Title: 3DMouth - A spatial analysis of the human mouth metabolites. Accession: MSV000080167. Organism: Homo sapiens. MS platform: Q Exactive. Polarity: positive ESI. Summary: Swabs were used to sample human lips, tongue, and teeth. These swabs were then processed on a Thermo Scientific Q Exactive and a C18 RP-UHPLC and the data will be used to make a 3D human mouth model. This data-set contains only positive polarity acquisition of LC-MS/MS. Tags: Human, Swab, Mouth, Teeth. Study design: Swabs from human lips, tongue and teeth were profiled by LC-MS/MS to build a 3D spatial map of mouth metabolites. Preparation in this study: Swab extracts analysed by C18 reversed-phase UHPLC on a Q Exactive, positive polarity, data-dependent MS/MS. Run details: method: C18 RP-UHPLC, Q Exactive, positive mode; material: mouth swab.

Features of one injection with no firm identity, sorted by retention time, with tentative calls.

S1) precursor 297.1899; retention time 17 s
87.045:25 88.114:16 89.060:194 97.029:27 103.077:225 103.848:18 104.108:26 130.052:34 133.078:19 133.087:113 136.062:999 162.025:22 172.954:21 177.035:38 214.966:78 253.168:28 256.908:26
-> Ion formula probably C13H29O7+. Much of the strong signal is not assigned to this ion.

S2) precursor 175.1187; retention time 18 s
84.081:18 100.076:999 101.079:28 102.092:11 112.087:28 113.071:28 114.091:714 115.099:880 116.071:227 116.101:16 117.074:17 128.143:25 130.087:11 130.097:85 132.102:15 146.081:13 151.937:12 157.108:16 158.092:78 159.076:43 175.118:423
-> Tentatively Arginine, NC(N)=NCCCC(N)C(=O)O (C6H14N4O2, [M+H]+).

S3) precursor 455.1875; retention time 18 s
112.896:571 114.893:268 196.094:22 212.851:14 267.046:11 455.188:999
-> The ion is C20H32NaO10+. Another ion of the same compound would help confirm this.

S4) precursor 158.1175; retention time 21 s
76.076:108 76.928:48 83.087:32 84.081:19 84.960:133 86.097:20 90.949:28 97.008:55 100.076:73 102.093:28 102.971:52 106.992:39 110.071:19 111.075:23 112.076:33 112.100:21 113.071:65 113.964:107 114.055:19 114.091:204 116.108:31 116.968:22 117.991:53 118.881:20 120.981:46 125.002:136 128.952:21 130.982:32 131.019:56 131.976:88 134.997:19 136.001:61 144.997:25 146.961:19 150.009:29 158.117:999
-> Likely formula C8H15NO2 ([M+H]+, ion C8H16NO2+).

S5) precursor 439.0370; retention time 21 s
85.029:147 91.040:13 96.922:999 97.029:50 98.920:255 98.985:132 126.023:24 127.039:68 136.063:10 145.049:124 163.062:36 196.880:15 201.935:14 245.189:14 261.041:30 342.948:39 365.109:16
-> Likely inorganic or metal-containing ion. This scan alone may not settle the call. (p = 0.64)

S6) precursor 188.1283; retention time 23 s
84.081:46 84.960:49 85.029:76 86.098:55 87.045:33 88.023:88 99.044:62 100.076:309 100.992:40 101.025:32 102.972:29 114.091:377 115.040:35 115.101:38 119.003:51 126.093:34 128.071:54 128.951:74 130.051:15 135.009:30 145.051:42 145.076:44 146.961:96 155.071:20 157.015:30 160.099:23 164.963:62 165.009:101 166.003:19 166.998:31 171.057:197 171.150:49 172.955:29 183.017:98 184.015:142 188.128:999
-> Ion formula probably C9H18NO3+.

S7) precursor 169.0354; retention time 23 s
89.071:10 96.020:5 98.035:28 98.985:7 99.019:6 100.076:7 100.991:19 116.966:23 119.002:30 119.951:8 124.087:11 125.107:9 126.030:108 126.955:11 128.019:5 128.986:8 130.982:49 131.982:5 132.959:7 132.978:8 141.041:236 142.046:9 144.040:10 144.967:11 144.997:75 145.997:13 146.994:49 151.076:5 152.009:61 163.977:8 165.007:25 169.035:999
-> [M+H]+ of C5H4N4O3; a weak lead is Uric acid, O=c1[nH]c(=O)c2[nH]c(O)nc2[nH]1 or something close to it. This scan alone may not settle the call. (p = 0.57).
Annotated peaks: m/z 169.035 C5H5N4O3+ precursor; m/z 141.041 C4H5N4O2+; m/z 126.030 C4H4N3O2+; m/z 98.035 C3H4N3O+
Ranked candidates for C5H4N4O3 [M+H]+: 0.43 Uric acid, O=c1[nH]c(=O)c2[nH]c(O)nc2[nH]1; 0.03 2,4-dihydro-1H-pyrazolo[4,3-d]pyrimidine-3,5,7-trione, O=c1[nH]c(=O)c2[nH][nH]c(=O)c2[nH]1; 0.54 none of these

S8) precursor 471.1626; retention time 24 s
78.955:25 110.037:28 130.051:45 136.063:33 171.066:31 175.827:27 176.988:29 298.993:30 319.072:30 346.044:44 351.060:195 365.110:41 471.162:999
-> The ion is C20H32KO10+. Another ion of the same compound would help confirm this.

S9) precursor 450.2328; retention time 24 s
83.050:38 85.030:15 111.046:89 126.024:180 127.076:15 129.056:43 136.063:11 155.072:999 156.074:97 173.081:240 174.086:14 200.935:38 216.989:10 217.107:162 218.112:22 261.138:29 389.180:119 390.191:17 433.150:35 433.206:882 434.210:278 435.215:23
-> [M+NH4]+ of C20H32O10, probably 1,4,7,14,17,20-hexaoxacyclohexacosane-8,13,21,26-tetrone, O=C1CCCCC(=O)OCCOCCOC(=O)CCCCC(=O)OCCOCCO1. (p = 0.73).
Annotated peaks: m/z 433.206 C20H33O10+; m/z 389.180 C18H29O9+; m/z 217.107 C10H17O5+; m/z 173.081 C8H13O4+; m/z 129.056 C6H9O3+; m/z 111.046 C6H7O2+
Ranked candidates for C20H32O10 [M+NH4]+: 0.73 1,4,7,14,17,20-hexaoxacyclohexacosane-8,13,21,26-tetrone, O=C1CCCCC(=O)OCCOCCOC(=O)CCCCC(=O)OCCOCCO1; 0.27 none of these

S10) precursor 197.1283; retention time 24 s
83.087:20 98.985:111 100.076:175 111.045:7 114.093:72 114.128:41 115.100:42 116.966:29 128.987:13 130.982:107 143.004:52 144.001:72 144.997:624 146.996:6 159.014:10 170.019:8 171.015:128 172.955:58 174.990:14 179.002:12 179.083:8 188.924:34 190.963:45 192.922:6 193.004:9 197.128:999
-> Ion formula probably C10H17N2O2+. This scan alone may not settle the call.

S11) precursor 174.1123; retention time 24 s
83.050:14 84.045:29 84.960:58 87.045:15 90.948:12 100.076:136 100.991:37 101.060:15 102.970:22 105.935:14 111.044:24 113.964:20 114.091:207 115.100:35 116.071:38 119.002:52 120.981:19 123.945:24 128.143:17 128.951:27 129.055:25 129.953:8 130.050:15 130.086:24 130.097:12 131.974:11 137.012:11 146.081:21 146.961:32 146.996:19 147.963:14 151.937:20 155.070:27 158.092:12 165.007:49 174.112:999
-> Likely formula C8H15NO3 ([M+H]+, ion C8H16NO3+). (p = 0.87).
Annotated peaks: m/z 174.112 C8H16NO3+ precursor; m/z 146.081 C6H12NO3+; m/z 130.086 C6H12NO2+; m/z 130.050 C5H8NO3+; m/z 129.055 C6H9O3+; m/z 116.071 C5H10NO2+; m/z 114.091 C6H12NO+; m/z 111.044 C6H7O2+; m/z 101.060 C5H9O2+; m/z 100.076 C5H10NO+; m/z 87.045 C4H7O2+; m/z 84.045 C4H6NO+; m/z 83.050 C5H7O+

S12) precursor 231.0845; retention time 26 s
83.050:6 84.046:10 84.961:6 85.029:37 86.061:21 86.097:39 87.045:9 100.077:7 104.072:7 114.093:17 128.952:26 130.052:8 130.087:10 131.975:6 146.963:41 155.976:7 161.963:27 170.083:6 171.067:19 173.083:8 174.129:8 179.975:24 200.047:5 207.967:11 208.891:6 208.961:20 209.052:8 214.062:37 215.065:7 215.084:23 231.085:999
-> Ion formula probably C9H12N4NaO2+. Another ion of the same compound would help confirm this.

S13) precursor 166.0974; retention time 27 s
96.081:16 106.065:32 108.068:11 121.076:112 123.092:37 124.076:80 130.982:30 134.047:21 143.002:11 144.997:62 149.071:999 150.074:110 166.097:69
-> Likely formula C8H11N3O ([M+H]+, ion C8H12N3O+). (p = 0.82).
Annotated peaks: m/z 166.097 C8H12N3O+ precursor; m/z 149.071 C8H9N2O+; m/z 124.076 C7H10NO+; m/z 121.076 C7H9N2+
Ranked candidates for C8H11N3O [M+H]+: 0.25 (3-amino-4-methylphenyl)urea, Cc1ccc(NC(N)=O)cc1N; 0.11 (5-amino-2-methylphenyl)urea, Cc1ccc(N)cc1NC(N)=O; 0.03 (3-amino-2-methylphenyl)urea, Cc1c(N)cccc1NC(N)=O; 0.61 none of these

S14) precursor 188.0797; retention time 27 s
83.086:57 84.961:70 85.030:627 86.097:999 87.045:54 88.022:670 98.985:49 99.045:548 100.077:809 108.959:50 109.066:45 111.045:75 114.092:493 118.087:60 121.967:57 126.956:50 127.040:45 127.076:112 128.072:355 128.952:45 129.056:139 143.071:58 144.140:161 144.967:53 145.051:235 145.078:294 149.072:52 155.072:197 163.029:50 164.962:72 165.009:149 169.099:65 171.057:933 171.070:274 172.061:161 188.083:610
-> Ion formula probably C10H10N3O+. This scan alone may not settle the call.

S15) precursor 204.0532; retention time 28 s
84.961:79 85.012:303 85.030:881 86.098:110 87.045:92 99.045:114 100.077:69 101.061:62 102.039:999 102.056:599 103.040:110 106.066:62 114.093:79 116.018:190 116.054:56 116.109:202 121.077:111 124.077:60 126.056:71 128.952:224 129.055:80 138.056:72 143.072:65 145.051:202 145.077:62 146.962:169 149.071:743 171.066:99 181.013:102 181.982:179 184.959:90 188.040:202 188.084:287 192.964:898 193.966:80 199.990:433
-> Ion formula probably C8H11KN3O+. Another ion of the same compound would help confirm this. Much of the strong signal is not assigned to this ion.
